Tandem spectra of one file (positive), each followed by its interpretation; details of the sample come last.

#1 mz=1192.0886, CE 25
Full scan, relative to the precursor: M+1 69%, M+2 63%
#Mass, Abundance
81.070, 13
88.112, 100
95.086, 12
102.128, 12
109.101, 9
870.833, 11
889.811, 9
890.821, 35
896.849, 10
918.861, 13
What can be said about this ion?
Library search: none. No confident formula. Low-mass fragments fit 109.101 C8H13+, 102.128 C6H16N+, 95.086 C7H11+, 88.112 C5H14N+, 81.070 C6H9+. RT = 18.4 min

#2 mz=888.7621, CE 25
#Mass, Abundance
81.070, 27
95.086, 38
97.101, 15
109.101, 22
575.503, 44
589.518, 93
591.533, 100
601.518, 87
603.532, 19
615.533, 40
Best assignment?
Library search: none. No confident formula. Low-mass fragments fit 109.101 C8H13+, 97.101 C7H13+, 95.086 C7H11+, 81.070 C6H9+. RT = 18.6 min

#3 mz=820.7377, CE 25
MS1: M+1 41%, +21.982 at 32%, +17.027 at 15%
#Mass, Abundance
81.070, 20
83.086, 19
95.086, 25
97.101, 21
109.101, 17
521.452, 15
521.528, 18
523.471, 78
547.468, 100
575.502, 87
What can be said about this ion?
Composition C51H98NO6+; not identified further. Likely class: Glycerolipids. Confidence 1.00. RT = 17.6 min.
Annotated peaks: m/z 81.070 C6H9+ | m/z 83.086 C6H11+ | m/z 95.086 C7H11+ | m/z 97.101 C7H13+ | m/z 109.101 C8H13+ | m/z 521.528 C35H69O2+ | m/z 523.471 C33H63O4+ | m/z 575.502 C37H67O4+

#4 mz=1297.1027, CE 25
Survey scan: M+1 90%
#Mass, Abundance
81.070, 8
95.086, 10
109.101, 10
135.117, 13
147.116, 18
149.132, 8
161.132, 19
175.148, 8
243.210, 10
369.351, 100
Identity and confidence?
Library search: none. No confident formula. Low-mass fragments fit 161.132 C12H17+, 149.132 C11H17+, 147.116 C11H15+, 135.117 C10H15+, 109.101 C8H13+, 95.086 C7H11+, 81.070 C6H9+. RT = 18.0 min

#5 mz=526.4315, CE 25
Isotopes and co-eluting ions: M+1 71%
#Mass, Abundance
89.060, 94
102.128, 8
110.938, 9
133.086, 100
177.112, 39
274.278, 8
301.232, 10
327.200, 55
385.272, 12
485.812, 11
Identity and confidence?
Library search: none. No confident formula. Low-mass fragments fit 102.128 C6H16N+, 89.060 C4H9O2+. RT = 20.3 min

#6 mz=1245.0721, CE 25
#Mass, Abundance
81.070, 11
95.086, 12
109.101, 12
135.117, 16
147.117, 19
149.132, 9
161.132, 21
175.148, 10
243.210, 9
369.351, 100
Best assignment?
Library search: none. No confident formula. Low-mass fragments fit 161.132 C12H17+, 149.132 C11H17+, 147.117 C11H15+, 135.117 C10H15+, 109.101 C8H13+, 95.086 C7H11+, 81.070 C6H9+. RT = 18.0 min

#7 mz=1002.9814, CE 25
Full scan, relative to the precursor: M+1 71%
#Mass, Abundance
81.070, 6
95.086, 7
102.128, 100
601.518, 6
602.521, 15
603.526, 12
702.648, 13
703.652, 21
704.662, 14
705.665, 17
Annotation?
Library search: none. No confident formula. Low-mass fragments fit 102.128 C6H16N+, 95.086 C7H11+, 81.070 C6H9+. RT = 17.7 min

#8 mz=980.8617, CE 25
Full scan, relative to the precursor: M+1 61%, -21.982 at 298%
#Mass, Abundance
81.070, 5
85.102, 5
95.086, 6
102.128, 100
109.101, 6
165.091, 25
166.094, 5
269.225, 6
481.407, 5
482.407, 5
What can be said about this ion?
Tentative composition C63H114NO6+. Likely class: Glycerolipids. Confidence 0.76. RT = 17.8 min.
Annotated peaks: m/z 81.070 C6H9+ | m/z 85.102 C6H13+ | m/z 95.086 C7H11+ | m/z 109.101 C8H13+ | m/z 165.091 C10H13O2+ | m/z 481.407 C33H53O2+

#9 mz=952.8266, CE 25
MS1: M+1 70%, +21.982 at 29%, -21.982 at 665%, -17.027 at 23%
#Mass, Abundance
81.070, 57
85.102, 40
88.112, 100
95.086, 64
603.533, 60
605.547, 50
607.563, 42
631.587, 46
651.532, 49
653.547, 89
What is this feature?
Tentative composition C61H110NO6+. Confidence 0.88. RT = 17.4 min.
Annotated peaks: m/z 81.070 C6H9+ | m/z 85.102 C6H13+ | m/z 95.086 C7H11+ | m/z 631.587 C38H79O6+

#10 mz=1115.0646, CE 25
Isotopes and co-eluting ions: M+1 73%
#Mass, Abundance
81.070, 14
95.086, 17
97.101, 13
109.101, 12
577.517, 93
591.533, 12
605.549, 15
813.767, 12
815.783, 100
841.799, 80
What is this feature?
Composition C72H140NO6+; not identified further. RT = 18.5 min

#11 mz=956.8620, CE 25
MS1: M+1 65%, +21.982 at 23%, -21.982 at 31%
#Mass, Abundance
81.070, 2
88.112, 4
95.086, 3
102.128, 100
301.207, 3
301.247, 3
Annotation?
Tentative composition C61H114NO6+. Confidence 0.88. RT = 18.0 min

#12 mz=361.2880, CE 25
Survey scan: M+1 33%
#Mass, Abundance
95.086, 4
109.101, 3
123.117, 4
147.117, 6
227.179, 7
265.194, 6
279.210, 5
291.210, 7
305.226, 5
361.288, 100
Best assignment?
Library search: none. Candidate ion formulas, none certain: C27H37+, score 0.69. Assuming C27H37+: main product ions: 291.210 C22H27+, 227.179 C17H23+, 147.117 C11H15+, 123.117 C9H15+, 109.101 C8H13+, 95.086 C7H11+. Losses from the precursor: C4H8 to 305.226. RT = 18.1 min

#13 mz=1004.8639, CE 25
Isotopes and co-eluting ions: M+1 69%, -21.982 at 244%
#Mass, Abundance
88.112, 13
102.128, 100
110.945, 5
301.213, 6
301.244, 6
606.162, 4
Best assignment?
Tentative composition C65H114NO6+. Confidence 0.80. RT = 19.7 min

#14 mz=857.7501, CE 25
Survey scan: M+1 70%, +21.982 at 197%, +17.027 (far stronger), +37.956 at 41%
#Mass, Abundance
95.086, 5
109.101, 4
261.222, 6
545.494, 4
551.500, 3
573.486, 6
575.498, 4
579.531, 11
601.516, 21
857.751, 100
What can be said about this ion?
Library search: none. No confident formula. Low-mass fragments fit 109.101 C8H13+, 95.086 C7H11+. RT = 19.2 min

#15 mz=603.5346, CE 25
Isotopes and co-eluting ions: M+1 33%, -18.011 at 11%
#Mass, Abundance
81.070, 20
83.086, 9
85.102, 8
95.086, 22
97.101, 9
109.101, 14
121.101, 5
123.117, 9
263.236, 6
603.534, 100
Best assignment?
C39H71O4+; most likely C39H72O5 as [M+H-H2O]+. No structure assigned. Likely class: Glycerolipids. Confidence 0.88. RT = 20.3 min.
Annotated peaks: m/z 81.070 C6H9+ | m/z 83.086 C6H11+ | m/z 85.102 C6H13+ | m/z 95.086 C7H11+ | m/z 97.101 C7H13+ | m/z 109.101 C8H13+ | m/z 121.101 C9H13+ | m/z 123.117 C9H15+ | m/z 603.534 C39H71O4+ precursor

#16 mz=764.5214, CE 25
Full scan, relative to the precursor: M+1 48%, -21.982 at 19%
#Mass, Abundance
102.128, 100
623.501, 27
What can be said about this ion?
Tentative composition C43H75NO8P+. The call may need more than this one scan. Confidence 0.84. RT = 18.6 min.
Annotated peaks: m/z 102.128 C6H16N+

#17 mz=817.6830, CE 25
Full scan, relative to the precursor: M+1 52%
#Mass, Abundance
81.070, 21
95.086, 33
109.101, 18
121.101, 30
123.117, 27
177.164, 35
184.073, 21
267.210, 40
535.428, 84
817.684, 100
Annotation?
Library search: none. No confident formula. Low-mass fragments fit 123.117 C9H15+, 121.101 C9H13+, 109.101 C8H13+, 95.086 C7H11+, 81.070 C6H9+. RT = 17.9 min

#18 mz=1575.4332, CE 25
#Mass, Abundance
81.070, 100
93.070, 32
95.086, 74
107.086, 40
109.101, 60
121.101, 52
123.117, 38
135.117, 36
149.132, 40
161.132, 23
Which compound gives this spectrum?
Tentative composition C98H192NO12+. RT = 19.0 min.
Annotated peaks: m/z 81.070 C6H9+ | m/z 93.070 C7H9+ | m/z 95.086 C7H11+ | m/z 107.086 C8H11+ | m/z 109.101 C8H13+ | m/z 121.101 C9H13+ | m/z 123.117 C9H15+ | m/z 135.117 C10H15+ | m/z 149.132 C11H17+ | m/z 161.132 C12H17+

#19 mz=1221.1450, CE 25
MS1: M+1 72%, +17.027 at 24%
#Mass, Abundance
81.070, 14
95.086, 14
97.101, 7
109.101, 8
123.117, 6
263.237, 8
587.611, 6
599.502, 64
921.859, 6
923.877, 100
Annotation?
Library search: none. No confident formula. Low-mass fragments fit 123.117 C9H15+, 109.101 C8H13+, 97.101 C7H13+, 95.086 C7H11+, 81.070 C6H9+. RT = 18.7 min

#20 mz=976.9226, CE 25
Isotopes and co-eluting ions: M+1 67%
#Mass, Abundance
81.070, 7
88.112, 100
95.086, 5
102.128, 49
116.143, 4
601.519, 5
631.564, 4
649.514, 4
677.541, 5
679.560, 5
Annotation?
Tentative composition C62H122NO6+. The call may need more than this one scan. Confidence 0.70. RT = 19.9 min.
Annotated peaks: m/z 81.070 C6H9+ | m/z 95.086 C7H11+

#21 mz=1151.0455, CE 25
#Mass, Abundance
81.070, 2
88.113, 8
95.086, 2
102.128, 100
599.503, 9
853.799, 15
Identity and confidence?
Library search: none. No confident formula. Low-mass fragments fit 102.128 C6H16N+, 88.113 C5H14N+. RT = 18.3 min

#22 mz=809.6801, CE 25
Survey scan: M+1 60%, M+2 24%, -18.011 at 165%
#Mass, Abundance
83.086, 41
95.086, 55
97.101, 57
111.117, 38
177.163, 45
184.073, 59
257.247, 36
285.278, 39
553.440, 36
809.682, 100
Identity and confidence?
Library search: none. No confident formula. Low-mass fragments fit 111.117 C8H15+, 97.101 C7H13+, 95.086 C7H11+, 83.086 C6H11+. RT = 17.4 min

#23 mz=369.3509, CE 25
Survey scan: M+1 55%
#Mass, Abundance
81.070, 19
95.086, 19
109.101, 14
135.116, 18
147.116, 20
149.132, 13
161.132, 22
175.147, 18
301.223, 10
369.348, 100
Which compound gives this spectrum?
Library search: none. No confident formula. Low-mass fragments fit 135.116 C10H15+, 109.101 C8H13+, 95.086 C7H11+, 81.070 C6H9+. RT = 19.3 min

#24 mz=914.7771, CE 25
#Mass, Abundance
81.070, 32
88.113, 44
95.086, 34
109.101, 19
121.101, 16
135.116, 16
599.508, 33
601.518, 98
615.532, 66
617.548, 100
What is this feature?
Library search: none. No confident formula. Low-mass fragments fit 135.116 C10H15+, 109.101 C8H13+, 95.086 C7H11+, 88.113 C5H14N+, 81.070 C6H9+. RT = 18.6 min

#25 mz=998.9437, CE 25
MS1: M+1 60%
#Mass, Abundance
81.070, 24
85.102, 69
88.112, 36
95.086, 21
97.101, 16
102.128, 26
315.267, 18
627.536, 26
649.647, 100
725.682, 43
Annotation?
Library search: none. No confident formula. Low-mass fragments fit 102.128 C6H16N+, 97.101 C7H13+, 95.086 C7H11+, 88.112 C5H14N+, 85.102 C6H13+, 81.070 C6H9+. RT = 18.0 min

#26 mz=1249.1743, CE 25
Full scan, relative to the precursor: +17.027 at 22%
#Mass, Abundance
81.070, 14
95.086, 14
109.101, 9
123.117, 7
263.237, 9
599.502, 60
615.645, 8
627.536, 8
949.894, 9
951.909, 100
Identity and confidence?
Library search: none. No confident formula. Low-mass fragments fit 123.117 C9H15+, 109.101 C8H13+, 95.086 C7H11+, 81.070 C6H9+. RT = 18.8 min

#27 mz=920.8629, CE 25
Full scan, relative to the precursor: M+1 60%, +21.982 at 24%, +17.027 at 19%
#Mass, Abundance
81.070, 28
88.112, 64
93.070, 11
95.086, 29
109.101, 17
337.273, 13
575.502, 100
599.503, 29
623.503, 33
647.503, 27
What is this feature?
Tentative composition C58H114NO6+. RT = 20.3 min

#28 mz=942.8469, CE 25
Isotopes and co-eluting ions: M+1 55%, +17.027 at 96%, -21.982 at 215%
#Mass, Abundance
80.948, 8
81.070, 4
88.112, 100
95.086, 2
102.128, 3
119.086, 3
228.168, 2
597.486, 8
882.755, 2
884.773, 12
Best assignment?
Tentative composition C60H112NO6+. Confidence 0.77. RT = 19.6 min.
Annotated peaks: m/z 884.773 C56H102NO6+ (C4H10 lost)

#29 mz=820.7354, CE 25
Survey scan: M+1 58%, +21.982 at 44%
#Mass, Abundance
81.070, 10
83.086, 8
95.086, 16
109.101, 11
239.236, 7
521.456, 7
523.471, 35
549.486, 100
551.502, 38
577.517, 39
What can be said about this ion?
Composition C51H98NO6+; not identified further. RT = 18.9 min

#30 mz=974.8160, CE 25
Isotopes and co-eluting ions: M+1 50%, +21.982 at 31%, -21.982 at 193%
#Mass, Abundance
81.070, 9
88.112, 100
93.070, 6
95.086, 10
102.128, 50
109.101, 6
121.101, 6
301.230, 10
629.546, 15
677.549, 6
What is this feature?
Tentative composition C61H109NNaO6+. This ion alone may not settle the call. Confidence 0.85. RT = 19.5 min.
Annotated peaks: m/z 81.070 C6H9+ | m/z 88.112 C5H14N+ | m/z 93.070 C7H9+ | m/z 95.086 C7H11+ | m/z 102.128 C6H16N+ | m/z 109.101 C8H13+ | m/z 121.101 C9H13+ | m/z 629.546 C39H74NaO4+

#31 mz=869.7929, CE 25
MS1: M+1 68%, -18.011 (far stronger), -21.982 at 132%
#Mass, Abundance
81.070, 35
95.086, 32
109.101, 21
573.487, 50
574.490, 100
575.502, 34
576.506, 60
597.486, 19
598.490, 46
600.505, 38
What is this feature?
Composition C55H106NaO5+; not identified further. This ion alone may not settle the call. Confidence 0.93. RT = 17.5 min.
Annotated peaks: m/z 81.070 C6H9+ | m/z 95.086 C7H11+ | m/z 109.101 C8H13+ | m/z 573.487 C35H66NaO4+

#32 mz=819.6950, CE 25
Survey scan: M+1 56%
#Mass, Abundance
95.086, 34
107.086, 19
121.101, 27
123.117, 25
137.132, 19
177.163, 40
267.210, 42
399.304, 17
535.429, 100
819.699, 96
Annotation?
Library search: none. No confident formula. Low-mass fragments fit 137.132 C10H17+, 123.117 C9H15+, 121.101 C9H13+, 107.086 C8H11+, 95.086 C7H11+. RT = 18.1 min

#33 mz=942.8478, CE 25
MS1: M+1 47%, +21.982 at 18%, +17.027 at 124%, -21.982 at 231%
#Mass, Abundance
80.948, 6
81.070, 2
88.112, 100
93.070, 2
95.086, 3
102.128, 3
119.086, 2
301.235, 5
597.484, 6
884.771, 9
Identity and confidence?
Tentative composition C60H112NO6+. Confidence 0.77. RT = 20.4 min.
Annotated peaks: m/z 884.771 C56H102NO6+ (C4H10 lost)

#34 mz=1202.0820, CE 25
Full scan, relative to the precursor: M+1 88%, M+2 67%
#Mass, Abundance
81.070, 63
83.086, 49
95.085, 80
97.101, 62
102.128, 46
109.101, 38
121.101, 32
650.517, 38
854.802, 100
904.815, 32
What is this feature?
Tentative composition C79H142NO6+. What was isolated is the M+1 isotope of that ion. Confidence 0.82. RT = 18.2 min

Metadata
Species: Mus musculus
MS platform: Thermo Q Exactive Plus Orbitrap
Study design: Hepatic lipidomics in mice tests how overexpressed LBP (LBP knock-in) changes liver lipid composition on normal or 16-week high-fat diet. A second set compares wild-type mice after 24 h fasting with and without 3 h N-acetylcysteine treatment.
Material: liver
Time: 3 h NAC
Genotype: wild type
Treatment: 24 h fasting then N-acetylcysteine
Method: positive mode, reversed phase C18
Data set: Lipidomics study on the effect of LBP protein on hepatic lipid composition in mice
